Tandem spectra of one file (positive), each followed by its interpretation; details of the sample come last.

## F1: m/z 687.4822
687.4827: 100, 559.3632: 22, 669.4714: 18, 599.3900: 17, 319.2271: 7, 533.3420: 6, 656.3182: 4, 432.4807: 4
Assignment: Ranked ion formulas (unconfirmed): C39H68NaO8+ (score 0.78, explains 82%). Top candidate: [M+Na]+ of C39H68O8. If C39H68NaO8+: fragment formulas: 669.4714 C39H66NaO7+, 599.3900 C34H56NaO7+, 559.3632 C31H52NaO7+, 533.3420 C29H50NaO7+. Precursor loses H2O to 669.4714. RT = 392 s

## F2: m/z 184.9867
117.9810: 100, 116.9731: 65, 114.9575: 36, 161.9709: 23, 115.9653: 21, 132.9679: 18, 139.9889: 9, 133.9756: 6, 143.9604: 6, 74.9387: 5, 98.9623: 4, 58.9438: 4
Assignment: Reads as inorganic or metal-containing ion. Estimated probability 0.80. RT = 392 s

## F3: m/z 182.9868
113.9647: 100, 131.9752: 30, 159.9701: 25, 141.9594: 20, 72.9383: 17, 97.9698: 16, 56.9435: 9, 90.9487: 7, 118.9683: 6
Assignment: Reads as inorganic or metal-containing ion. Estimated probability 0.80. RT = 392 s

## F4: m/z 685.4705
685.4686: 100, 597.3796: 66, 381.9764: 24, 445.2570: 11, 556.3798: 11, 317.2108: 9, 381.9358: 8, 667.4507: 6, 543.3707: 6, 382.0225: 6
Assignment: Best ion formula, uncertain: C39H66NaO8+. Another ion of the same compound would help confirm this. Estimated probability 0.62. RT = 394 s

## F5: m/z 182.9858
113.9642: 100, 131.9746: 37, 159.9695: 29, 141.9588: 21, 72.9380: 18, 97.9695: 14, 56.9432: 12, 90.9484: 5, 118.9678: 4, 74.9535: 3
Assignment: Reads as inorganic or metal-containing ion. Estimated probability 0.80. RT = 395 s

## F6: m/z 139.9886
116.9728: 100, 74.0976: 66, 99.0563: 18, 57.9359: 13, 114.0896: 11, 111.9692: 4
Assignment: Unassigned. RT = 396 s

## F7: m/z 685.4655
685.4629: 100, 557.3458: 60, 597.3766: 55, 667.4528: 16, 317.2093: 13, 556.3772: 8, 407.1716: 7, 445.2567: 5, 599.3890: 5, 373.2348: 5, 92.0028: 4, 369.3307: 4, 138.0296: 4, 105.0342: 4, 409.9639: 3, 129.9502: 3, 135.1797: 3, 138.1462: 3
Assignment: Best ion formula, uncertain: C39H66NaO8+. Another ion of the same compound would help confirm this. Estimated probability 0.60. RT = 397 s

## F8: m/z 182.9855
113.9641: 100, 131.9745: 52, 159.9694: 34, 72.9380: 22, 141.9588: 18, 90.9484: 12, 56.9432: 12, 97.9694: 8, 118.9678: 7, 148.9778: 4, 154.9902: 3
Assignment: Reads as inorganic or metal-containing ion. Estimated probability 0.80. RT = 398 s

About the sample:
Sample origin: Amorphophallus paeoniifolius
Mass spectrometer: Q Exactive
Sample metadata: method: Q Exactive, reverse phase C18, ESI positive; extract: ethyl acetate (100%); material: leaves
Title: sdiv ecometabolomics toydataset
Tags: ecometabolomics
